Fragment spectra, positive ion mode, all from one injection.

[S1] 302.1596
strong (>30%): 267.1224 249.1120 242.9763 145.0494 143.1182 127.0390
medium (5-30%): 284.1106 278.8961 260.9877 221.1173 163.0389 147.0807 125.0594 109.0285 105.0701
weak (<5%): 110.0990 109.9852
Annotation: Low-mass fragments fit 143.1182 C7H15N2O+, 127.0390 C6H7O3+, 125.0594 C7H9O2+, 109.0285 C6H5O2+, 105.0701 C8H9+. Formula: undetermined. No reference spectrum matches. RT 1.1 min.

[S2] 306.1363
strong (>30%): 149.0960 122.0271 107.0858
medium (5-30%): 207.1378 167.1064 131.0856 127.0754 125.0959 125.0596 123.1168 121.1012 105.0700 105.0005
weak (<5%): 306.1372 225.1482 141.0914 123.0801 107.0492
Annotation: Low-mass fragments fit 149.0960 C10H13O+, 131.0856 C10H11+, 127.0754 C7H11O2+, 125.0959 C8H13O+, 125.0596 C7H9O2+, 123.1168 C9H15+, 107.0858 C8H11+, 105.0700 C8H9+. Formula: undetermined. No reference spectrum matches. RT 1.2 min.

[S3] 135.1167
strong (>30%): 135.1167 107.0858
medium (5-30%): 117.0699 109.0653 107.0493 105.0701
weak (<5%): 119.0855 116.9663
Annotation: Low-mass fragments fit 107.0858 C8H11+, 105.0701 C8H9+. Formula: undetermined. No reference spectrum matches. RT 1.3 min.

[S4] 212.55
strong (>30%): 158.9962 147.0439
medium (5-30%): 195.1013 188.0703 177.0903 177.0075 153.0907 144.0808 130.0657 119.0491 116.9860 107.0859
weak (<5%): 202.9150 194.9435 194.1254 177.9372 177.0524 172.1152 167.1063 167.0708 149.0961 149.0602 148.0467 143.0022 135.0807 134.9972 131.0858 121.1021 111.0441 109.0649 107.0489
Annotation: Formula: undetermined. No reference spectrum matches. RT 1.7 min.

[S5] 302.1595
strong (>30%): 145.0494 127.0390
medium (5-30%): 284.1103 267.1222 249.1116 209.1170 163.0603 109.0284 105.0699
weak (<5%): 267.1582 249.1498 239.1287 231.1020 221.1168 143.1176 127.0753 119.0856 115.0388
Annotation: Low-mass fragments fit 127.0390 C6H7O3+, 109.0284 C6H5O2+, 105.0699 C8H9+. Formula: undetermined. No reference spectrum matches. RT 1.9 min.

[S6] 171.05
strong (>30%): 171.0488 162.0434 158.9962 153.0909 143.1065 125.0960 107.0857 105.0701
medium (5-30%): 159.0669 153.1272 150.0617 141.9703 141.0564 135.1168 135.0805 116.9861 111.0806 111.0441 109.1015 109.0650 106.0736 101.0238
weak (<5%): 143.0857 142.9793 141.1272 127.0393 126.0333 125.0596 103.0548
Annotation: Formula: undetermined. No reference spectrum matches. RT 1.9 min.

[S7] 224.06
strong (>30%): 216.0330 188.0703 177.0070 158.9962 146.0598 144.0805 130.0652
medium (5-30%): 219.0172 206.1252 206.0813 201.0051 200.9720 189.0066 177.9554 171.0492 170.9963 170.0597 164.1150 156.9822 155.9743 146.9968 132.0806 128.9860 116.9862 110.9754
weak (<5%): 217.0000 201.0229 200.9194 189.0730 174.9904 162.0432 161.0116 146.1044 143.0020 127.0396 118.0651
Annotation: Low-mass fragments fit 144.0805 C10H10N+, 132.0806 C9H10N+, 130.0652 C9H8N+. Formula: undetermined. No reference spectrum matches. RT 2.0 min.

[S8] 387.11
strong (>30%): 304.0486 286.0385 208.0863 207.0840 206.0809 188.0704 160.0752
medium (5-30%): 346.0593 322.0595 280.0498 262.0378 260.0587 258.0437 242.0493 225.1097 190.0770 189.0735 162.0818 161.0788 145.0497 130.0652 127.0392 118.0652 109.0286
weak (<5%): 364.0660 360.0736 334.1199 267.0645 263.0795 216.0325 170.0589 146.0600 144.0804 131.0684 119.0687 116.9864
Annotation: Low-mass fragments fit 130.0652 C9H8N+, 127.0392 C6H7O3+, 118.0652 C8H8N+, 109.0286 C6H5O2+. Formula: undetermined. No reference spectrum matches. RT 2.0 min.

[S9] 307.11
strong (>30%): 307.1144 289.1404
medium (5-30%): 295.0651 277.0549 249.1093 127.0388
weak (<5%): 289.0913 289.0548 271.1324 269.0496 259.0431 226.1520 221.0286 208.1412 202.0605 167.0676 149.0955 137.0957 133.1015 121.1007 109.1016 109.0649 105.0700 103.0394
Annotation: Low-mass fragments fit 127.0388 C6H7O3+, 109.0649 C7H9O+. Formula: undetermined. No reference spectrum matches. RT 2.0 min.

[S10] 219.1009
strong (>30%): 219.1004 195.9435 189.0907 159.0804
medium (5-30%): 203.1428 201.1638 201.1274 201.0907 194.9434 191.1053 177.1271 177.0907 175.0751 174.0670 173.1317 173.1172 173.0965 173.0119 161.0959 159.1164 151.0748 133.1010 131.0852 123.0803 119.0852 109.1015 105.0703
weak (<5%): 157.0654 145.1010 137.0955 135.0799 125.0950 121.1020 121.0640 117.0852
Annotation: Low-mass fragments fit 159.1164 C12H15+, 145.1010 C11H13+, 133.1010 C10H13+, 131.0852 C10H11+, 123.0803 C8H11O+, 119.0852 C9H11+, 109.1015 C8H13+, 105.0703 C8H9+. Formula: undetermined. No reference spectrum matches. RT 2.0 min.

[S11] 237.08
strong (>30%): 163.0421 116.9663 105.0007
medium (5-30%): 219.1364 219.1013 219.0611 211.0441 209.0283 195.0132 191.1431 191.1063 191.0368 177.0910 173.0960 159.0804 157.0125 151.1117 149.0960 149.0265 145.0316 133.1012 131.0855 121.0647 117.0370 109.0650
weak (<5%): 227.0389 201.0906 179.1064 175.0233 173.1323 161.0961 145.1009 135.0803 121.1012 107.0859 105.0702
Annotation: Low-mass fragments fit 149.0960 C10H13O+, 133.1012 C10H13+, 131.0855 C10H11+, 121.0647 C8H9O+, 109.0650 C7H9O+. Formula: undetermined. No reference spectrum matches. RT 2.2 min.

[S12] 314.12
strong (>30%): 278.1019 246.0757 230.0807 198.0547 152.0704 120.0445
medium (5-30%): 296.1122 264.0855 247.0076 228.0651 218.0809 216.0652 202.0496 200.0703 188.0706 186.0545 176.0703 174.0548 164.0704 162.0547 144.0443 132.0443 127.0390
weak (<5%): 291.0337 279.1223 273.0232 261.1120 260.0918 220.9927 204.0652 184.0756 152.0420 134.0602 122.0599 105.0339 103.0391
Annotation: Low-mass fragments fit 152.0704 C8H10NO2+, 127.0390 C6H7O3+. Formula: undetermined. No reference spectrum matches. RT 2.4 min.

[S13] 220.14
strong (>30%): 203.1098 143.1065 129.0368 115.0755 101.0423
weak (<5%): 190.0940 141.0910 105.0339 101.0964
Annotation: Low-mass fragments fit 143.1065 C8H15O2+. Formula: undetermined. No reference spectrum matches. RT 2.6 min.

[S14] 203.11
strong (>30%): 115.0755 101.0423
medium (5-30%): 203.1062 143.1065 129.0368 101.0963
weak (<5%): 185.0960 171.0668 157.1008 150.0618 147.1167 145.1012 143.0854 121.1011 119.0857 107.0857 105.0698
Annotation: Low-mass fragments fit 143.1065 C8H15O2+, 115.0755 C6H11O2+, 101.0963 C6H13O+. Formula: undetermined. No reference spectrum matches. RT 2.7 min.

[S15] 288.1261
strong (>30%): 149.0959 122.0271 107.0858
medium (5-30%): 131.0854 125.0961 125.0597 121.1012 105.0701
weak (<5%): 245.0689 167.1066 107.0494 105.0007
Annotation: Low-mass fragments fit 149.0959 C10H13O+, 131.0854 C10H11+, 125.0961 C8H13O+, 125.0597 C7H9O2+, 107.0858 C8H11+, 105.0701 C8H9+. Formula: undetermined. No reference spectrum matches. RT 2.7 min.

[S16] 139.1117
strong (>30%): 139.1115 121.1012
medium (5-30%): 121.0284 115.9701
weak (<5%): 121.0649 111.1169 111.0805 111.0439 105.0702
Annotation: Low-mass fragments fit 111.1169 C8H15+, 111.0805 C7H11O+. Formula: undetermined. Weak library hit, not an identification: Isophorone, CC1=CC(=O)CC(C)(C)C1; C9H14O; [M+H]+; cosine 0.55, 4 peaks. RT 2.7 min.

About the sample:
Organisms in the study include: Homo sapiens, Felis catus
Mass spectrometer: qExactive
Sample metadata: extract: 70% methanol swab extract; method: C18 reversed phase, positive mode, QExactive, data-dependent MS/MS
Dataset: Fermentation Festival Samples GNPS
Tags: Fermentation
Accession: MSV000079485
